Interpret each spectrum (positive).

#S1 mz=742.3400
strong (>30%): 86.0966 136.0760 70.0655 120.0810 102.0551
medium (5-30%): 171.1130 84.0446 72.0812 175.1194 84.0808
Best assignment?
By mass alone: 136.0760 C8H10NO+, 86.0966 C5H12N+, 70.0655 C4H8N+. Candidate ion formulas, none certain: C34H52N3O15+ (91% of fragment height). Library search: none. It comes off at 204 s.

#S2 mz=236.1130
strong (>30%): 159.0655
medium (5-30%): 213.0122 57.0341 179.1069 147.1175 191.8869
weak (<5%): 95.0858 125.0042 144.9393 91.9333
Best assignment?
Main product ions: 159.0655 C7H11O4+, 57.0341 C3H5O+. [M+NH4]+ of C9H14O6; best candidate, uncertain: triacetin, CC(=O)OCC(COC(C)=O)OC(C)=O. It comes off at 223 s.
Structure candidates for C9H14O6 [M+NH4]+, most likely first: triacetin, CC(=O)OCC(COC(C)=O)OC(C)=O, p=0.55; not listed, p=0.45

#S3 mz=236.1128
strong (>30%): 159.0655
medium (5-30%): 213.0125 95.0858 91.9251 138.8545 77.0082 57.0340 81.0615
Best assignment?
Fragments: 159.0655 C7H11O4+, 95.0858 C7H11+, 57.0340 C3H5O+. [M+NH4]+ of C9H14O6; best candidate, uncertain: triacetin, CC(=O)OCC(COC(C)=O)OC(C)=O. It comes off at 253 s.
Structure candidates for C9H14O6 [M+NH4]+, most likely first: triacetin, CC(=O)OCC(COC(C)=O)OC(C)=O, p=0.55; not listed, p=0.45

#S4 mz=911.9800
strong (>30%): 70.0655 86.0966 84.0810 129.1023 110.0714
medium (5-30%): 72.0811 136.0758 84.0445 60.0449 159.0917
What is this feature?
By mass alone: 86.0966 C5H12N+, 84.0810 C5H10N+, 70.0655 C4H8N+. No formula scored well. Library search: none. It comes off at 267 s.

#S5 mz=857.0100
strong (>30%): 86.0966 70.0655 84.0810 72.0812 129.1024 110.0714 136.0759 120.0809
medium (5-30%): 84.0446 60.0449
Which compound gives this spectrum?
By mass alone: 86.0966 C5H12N+, 84.0810 C5H10N+, 70.0655 C4H8N+. No formula scored well. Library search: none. It comes off at 277 s.

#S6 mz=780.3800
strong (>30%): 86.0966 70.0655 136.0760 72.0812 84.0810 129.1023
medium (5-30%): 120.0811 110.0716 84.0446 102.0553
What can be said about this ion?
By mass alone: 136.0760 C8H10NO+, 86.0966 C5H12N+, 70.0655 C4H8N+. No formula scored well. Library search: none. It comes off at 285 s.

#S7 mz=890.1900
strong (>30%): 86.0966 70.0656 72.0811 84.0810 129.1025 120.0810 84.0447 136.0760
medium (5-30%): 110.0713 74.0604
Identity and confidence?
By mass alone: 86.0966 C5H12N+, 72.0811 C4H10N+, 70.0656 C4H8N+. No formula scored well. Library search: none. It comes off at 290 s.

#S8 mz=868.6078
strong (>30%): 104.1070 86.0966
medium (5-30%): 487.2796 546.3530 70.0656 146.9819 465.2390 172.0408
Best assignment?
By mass alone: 104.1070 C5H14NO+, 86.0966 C5H12N+, 70.0656 C4H8N+. No formula scored well. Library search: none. It comes off at 411 s.

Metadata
Source: Mus musculus
MS platform: Q Exactive
Method: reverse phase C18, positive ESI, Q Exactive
Material: caecum
Extract: methanol-water (1:1)
Project: ABX 3D Mouse Plates 1-16
Tags: 3DMouse
